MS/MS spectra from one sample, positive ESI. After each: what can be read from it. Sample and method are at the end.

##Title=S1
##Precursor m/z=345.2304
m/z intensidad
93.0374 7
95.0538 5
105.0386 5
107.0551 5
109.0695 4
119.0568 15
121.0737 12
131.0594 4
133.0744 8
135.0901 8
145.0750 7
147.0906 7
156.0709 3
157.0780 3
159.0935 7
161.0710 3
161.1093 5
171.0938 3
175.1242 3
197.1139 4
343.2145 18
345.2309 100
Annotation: Unknown. tR 192 s.

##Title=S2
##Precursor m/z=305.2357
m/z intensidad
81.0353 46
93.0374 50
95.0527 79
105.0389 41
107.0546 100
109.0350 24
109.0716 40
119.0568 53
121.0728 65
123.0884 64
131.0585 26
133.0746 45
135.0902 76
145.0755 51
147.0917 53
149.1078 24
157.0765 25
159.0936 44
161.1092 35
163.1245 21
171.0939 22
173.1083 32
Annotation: Fragments with one fitting formula: 149.1078 C9H13N2+. tR 193 s.

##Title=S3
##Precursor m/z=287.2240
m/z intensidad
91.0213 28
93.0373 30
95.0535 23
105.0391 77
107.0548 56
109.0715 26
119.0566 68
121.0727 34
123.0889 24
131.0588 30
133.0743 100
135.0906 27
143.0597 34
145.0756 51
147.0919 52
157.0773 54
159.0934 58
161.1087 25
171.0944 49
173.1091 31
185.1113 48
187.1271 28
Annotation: Fragments with one fitting formula: 147.0919 C9H11N2+, 145.0756 C9H9N2+. tR 192 s.

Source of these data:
Species: Sarcophyton glaucum
Instrument: maXis
Preparation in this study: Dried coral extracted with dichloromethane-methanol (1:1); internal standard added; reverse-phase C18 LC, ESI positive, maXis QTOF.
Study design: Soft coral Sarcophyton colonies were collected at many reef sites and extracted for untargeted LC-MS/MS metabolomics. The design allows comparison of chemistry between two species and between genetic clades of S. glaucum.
Method: C18 reverse phase, ESI positive, maXis
Genotype: clade F
Latitude and longitude as deposited: 7.27 N, 134.53 E
Extract: dichloromethane-methanol (1:1)
Material: soft coral tissue, dried
Dataset: Sarcophyton coral samples from Palau
